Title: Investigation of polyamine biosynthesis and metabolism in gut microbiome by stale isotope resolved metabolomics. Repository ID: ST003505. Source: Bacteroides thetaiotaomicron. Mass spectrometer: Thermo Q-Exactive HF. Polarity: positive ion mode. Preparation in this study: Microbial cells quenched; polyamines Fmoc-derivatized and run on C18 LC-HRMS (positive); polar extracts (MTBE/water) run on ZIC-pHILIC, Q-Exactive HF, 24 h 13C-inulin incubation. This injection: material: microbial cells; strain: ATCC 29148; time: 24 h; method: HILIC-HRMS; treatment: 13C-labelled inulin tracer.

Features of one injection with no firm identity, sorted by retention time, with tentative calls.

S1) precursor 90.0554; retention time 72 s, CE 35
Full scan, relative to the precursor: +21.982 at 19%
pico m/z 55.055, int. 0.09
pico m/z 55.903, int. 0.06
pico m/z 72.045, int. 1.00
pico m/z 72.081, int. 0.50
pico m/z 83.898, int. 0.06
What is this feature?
Mass differences fit H2O to 72.045. Low-mass fragments fit 72.045 C3H6NO+.

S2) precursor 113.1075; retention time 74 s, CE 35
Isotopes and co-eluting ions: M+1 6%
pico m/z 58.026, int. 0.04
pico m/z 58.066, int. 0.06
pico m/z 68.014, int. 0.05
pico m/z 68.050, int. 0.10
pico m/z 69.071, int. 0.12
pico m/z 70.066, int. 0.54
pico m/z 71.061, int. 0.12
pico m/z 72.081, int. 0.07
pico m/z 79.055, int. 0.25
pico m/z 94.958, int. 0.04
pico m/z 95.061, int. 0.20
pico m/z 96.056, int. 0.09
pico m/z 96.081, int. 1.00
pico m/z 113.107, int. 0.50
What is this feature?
Fragment formulas: 96.081 C6H10N+, 71.061 C3H7N2+, 70.066 C4H8N+, 69.071 C5H9+. C6H13N2+; most likely C6H12N2 as [M+H]+. No structure assigned. (p = 0.87)

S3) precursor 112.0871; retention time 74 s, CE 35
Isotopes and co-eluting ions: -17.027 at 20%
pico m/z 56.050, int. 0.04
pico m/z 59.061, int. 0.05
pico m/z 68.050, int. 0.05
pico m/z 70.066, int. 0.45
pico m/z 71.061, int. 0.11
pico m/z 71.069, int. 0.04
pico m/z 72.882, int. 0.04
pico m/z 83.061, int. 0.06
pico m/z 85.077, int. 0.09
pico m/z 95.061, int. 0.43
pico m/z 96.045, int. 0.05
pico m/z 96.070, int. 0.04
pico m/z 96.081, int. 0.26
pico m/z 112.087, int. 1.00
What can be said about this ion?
Fragments: 95.061 C5H7N2+, 71.061 C3H7N2+, 70.066 C4H8N+. C5H10N3+; most likely C5H9N3 as [M+H]+. No structure assigned. (p = 0.86)

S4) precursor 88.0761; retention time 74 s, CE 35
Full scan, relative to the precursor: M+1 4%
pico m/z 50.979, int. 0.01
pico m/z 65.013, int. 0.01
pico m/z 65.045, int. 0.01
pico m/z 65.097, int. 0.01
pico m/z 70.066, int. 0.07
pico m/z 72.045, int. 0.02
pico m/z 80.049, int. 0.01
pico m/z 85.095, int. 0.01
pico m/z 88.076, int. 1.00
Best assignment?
Mass differences fit H2O to 70.066. Low-mass fragments fit 72.045 C3H6NO+, 70.066 C4H8N+. Commonly read as 70.066 (proline immonium), though other structures fit.

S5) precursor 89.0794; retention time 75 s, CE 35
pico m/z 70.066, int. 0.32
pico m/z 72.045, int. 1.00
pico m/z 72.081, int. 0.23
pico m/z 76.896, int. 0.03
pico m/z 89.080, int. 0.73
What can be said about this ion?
No annotation. The spectrum may be mixed.

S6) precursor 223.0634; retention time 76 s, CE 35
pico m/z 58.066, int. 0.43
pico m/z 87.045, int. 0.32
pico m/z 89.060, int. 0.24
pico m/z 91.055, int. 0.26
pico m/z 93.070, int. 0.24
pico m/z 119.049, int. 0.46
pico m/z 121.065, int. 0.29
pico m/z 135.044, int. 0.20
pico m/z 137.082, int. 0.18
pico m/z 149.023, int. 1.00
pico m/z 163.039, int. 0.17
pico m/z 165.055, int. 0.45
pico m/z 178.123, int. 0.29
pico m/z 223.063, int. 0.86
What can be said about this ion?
Low-mass fragments fit 121.065 C8H9O+, 93.070 C7H9+, 91.055 C7H7+, 89.060 C4H9O2+, 87.045 C4H7O2+. Commonly read as 91.055 (benzyl or tropylium), 89.060 (polyethylene glycol unit), though other structures fit.

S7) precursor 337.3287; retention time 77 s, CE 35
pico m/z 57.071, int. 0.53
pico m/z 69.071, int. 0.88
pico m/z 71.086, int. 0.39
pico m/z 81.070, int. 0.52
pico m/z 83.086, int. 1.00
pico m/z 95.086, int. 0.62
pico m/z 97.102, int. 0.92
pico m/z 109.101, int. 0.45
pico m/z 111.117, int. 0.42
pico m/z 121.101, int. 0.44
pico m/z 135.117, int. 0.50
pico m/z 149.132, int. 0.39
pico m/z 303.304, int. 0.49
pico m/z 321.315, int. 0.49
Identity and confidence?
Probably FA 22:2 amide, C22H41NO, as [M+H]+. The selected precursor is its M+1 isotope peak. (p = 0.81)

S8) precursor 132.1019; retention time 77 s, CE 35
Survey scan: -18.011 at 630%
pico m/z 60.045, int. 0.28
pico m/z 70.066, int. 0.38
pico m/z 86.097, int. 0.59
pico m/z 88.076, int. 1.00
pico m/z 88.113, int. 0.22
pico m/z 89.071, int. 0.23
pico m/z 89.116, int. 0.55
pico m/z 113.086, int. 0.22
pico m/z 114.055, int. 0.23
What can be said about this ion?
Ion formula C6H14NO2+; adduct and structure open. A better scan would help confirm this. (p = 0.94)

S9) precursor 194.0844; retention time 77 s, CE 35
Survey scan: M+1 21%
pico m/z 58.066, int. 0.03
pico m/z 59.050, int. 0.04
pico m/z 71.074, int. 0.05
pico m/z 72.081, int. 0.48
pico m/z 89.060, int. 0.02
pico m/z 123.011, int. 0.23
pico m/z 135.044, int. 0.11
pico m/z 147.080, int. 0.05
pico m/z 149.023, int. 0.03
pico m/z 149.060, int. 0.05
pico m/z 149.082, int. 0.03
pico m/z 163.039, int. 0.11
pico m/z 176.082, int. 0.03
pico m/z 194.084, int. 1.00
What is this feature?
Low-mass fragments fit 89.060 C4H9O2+, 72.081 C4H10N+, 59.050 C3H7O+.

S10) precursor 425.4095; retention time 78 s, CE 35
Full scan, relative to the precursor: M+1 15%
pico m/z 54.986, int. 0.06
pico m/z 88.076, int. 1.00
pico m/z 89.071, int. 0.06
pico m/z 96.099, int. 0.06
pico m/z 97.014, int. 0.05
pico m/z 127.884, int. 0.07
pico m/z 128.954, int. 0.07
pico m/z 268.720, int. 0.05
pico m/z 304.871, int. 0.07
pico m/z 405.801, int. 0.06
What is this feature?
Ranked ion formulas (unconfirmed): C26H53N2O2+ (score 0.60, explains 39%). The first would be C26H52N2O2 as [M+H]+. Assuming C26H53N2O2+: main product ions: 89.071 C3H9N2O+, 88.076 C4H10NO+.

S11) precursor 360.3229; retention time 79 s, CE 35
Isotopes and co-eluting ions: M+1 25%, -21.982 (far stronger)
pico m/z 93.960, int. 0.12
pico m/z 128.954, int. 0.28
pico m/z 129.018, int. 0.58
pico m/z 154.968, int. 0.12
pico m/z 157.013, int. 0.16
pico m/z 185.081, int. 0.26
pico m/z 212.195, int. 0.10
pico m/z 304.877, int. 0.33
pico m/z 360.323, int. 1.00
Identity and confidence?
Ion formula C22H43NNaO+; adduct and structure open. This ion alone may not settle the call.

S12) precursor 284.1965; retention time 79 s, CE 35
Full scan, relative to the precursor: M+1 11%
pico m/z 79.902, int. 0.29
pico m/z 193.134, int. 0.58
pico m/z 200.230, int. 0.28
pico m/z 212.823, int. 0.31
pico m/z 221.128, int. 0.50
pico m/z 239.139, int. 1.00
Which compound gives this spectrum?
Ion formula probably C14H26N3O3+. (p = 0.51)

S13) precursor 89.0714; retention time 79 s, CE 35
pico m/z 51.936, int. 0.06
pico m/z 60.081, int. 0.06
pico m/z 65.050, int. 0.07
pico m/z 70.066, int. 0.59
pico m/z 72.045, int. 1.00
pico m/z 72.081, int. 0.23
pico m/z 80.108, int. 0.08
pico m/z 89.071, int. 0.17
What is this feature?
C3H9N2O+; most likely C3H8N2O as [M+H]+. No structure assigned. (p = 0.84) The spectrum may be mixed.
Ranked candidates for C3H8N2O [M+H]+: 11% 1,1-Dimethylurea, CN(C)C(N)=O | 6% beta-alaninamide, NCCC(N)=O | 4% alaninamide, CC(N)C(N)=O | 79% none of these

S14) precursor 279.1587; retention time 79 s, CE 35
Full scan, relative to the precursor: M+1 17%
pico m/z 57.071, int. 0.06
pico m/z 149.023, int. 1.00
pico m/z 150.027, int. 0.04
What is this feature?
C16H23O4+; most likely C16H22O4 as [M+H]+. No structure assigned. Class: Benzene and substituted derivatives. (p = 1.00).
Ranked candidates for C16H22O4 [M+H]+: 30% Dibutyl phthalate, CCCCOC(=O)c1ccccc1C(=O)OCCCC | 11% Diisobutyl phthalate, CC(C)COC(=O)c1ccccc1C(=O)OCC(C)C | 59% none of these

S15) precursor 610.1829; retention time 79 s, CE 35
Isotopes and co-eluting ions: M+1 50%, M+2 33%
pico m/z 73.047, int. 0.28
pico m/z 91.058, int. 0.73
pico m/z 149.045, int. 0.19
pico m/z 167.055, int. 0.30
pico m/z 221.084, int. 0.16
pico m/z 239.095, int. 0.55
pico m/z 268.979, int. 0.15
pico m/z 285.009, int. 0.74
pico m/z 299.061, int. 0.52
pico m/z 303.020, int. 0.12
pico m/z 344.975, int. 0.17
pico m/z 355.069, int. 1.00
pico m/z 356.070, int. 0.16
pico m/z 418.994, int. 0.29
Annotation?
Reads as siloxane background ion. (p = 0.95)

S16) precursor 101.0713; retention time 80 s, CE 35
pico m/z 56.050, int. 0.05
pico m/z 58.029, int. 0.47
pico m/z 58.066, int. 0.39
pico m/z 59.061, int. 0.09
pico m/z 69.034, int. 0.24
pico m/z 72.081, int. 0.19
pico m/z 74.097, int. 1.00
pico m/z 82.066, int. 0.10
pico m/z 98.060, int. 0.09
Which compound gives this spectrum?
Assigned ions: 59.061 C2H7N2+, 58.066 C3H8N+, 58.029 C2H4NO+, 56.050 C3H6N+. Ion formula probably C4H9N2O+. The spectrum may be mixed.

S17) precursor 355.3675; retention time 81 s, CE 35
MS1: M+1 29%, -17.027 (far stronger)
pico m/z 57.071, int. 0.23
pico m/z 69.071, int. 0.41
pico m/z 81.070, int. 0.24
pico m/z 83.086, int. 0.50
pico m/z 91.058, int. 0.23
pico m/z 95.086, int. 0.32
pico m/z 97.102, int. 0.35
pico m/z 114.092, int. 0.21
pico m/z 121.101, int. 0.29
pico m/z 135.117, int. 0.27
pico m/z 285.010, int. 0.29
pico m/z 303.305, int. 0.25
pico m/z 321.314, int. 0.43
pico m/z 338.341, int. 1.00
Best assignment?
Peaks explained: 135.117 C10H15+, 121.101 C9H13+, 97.102 C7H13+, 95.086 C7H11+, 83.086 C6H11+, 69.071 C5H9+. Ion formula C22H47N2O+; adduct and structure open. (p = 0.98)

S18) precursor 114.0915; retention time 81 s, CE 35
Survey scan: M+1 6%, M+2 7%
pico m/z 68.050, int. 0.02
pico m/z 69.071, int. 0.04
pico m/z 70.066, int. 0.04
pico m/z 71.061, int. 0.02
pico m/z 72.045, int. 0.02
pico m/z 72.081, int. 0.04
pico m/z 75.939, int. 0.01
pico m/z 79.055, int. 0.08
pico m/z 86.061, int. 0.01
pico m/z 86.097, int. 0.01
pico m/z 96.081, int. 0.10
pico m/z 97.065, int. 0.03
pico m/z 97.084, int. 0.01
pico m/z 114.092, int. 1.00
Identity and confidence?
Assigned ions: 96.081 C6H10N+, 79.055 C6H7+, 72.081 C4H10N+, 69.071 C5H9+. C6H12NO+; most likely C6H11NO as [M+H]+. No structure assigned. (p = 0.79).
Ranked candidates for C6H13NO2 [M+H-H2O]+: 8% Aminocaproic acid, NCCCCCC(=O)O | 3% Leucine, CC(C)CC(N)C(=O)O | 89% none of these

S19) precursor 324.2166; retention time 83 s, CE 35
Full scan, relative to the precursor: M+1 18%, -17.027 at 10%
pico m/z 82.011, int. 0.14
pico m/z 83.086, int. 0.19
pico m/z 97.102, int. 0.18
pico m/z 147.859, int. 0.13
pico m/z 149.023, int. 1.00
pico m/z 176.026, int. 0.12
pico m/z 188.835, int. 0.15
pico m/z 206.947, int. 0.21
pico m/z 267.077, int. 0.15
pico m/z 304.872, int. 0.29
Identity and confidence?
Peaks explained: 149.023 C8H5O3+, 97.102 C7H13+, 83.086 C6H11+. Ion formula probably C18H30NO4+. (p = 0.76)

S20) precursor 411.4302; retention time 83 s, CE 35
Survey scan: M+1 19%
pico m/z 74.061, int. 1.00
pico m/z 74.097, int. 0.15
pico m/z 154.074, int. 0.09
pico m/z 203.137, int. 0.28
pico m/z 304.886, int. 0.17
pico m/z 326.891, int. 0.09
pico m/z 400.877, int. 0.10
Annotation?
Ranked ion formulas (unconfirmed): C26H55N2O+ (score 0.30, explains 31%). Low-mass fragments fit 74.061 C3H8NO+.

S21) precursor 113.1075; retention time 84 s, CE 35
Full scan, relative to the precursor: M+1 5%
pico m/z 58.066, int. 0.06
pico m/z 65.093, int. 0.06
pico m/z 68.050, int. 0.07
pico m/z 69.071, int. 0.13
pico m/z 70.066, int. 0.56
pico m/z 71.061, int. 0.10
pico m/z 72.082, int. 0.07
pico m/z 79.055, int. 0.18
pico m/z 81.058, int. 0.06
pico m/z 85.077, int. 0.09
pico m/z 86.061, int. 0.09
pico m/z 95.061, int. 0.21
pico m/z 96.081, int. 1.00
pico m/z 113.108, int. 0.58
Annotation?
Fragment formulas: 96.081 C6H10N+, 70.066 C4H8N+. C6H13N2+; most likely C6H12N2 as [M+H]+. No structure assigned. (p = 0.86)

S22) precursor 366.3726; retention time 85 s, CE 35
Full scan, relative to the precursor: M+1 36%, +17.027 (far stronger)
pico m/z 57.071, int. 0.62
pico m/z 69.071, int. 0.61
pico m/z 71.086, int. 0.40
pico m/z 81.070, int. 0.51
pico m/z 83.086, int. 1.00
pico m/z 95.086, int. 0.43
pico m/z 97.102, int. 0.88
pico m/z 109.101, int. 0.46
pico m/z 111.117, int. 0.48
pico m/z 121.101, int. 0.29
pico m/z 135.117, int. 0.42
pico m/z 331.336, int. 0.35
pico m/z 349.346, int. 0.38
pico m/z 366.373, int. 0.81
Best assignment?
Fragments: 97.102 C7H13+, 83.086 C6H11+, 69.071 C5H9+, 57.071 C4H9+. C24H48NO+; most likely C24H47NO as [M+H]+. No structure assigned. (p = 0.94)

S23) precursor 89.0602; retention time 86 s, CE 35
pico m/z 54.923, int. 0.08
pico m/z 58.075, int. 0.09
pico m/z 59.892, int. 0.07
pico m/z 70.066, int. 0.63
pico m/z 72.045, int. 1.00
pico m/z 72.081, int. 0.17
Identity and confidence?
No confident match or formula. The spectrum may be mixed.

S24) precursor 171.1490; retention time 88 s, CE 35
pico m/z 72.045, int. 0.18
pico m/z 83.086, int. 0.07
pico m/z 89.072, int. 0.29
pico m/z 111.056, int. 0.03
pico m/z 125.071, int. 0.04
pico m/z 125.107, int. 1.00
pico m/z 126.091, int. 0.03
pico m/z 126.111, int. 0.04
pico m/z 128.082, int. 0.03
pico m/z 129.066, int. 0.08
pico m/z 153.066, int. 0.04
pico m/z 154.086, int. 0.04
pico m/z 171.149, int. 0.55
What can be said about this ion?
Fragment formulas: 125.107 C7H13N2+, 89.072 C3H9N2O+, 72.045 C3H6NO+. C9H19N2O+; most likely C9H18N2O as [M+H]+. No structure assigned. (p = 0.80) The spectrum may be mixed.

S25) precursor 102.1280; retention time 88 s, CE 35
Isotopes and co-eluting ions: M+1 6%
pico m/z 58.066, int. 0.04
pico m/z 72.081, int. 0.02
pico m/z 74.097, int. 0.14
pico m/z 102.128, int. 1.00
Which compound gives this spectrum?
[M+H]+ of C6H15N; best candidate, uncertain: Triethylamine, CCN(CC)CC. (p = 0.55).
Ranked candidates for C6H15N [M+H]+: 55% Triethylamine, CCN(CC)CC | 45% none of these

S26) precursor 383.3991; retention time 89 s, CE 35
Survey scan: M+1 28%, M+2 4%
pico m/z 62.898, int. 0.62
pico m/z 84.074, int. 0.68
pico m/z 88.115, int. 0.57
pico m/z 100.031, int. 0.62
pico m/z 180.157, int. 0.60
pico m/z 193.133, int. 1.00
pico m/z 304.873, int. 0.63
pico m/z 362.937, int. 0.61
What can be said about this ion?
Ion formula probably C24H51N2O+. A better scan would help confirm this. Some main peaks are unassigned, so the spectrum may be mixed.

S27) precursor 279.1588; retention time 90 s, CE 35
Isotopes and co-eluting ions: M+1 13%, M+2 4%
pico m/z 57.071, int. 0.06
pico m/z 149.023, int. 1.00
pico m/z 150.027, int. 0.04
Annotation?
Fragments: 149.023 C8H5O3+, 57.071 C4H9+. C16H23O4+; most likely C16H22O4 as [M+H]+. No structure assigned. (p = 1.00).
Ranked candidates for C16H22O4 [M+H]+: 30% Dibutyl phthalate, CCCCOC(=O)c1ccccc1C(=O)OCCCC | 8% Diisobutyl phthalate, CC(C)COC(=O)c1ccccc1C(=O)OCC(C)C | 62% none of these

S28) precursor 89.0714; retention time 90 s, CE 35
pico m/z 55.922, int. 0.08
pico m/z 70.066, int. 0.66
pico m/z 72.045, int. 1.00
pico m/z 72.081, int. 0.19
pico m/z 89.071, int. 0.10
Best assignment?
C3H9N2O+; most likely C3H8N2O as [M+H]+. No structure assigned. (p = 0.85) The spectrum may be mixed.
Ranked candidates for C3H8N2O [M+H]+: 11% 1,1-Dimethylurea, CN(C)C(N)=O | 6% beta-alaninamide, NCCC(N)=O | 4% alaninamide, CC(N)C(N)=O | 79% none of these

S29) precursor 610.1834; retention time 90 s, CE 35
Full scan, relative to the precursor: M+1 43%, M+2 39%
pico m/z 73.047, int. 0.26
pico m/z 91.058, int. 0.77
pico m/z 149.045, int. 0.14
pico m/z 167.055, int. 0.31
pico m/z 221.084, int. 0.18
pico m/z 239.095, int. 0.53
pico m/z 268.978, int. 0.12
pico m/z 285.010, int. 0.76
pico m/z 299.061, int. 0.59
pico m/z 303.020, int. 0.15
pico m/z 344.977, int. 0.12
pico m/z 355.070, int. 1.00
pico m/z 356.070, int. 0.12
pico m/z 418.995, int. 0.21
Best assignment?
Reads as siloxane background ion. (p = 0.95)
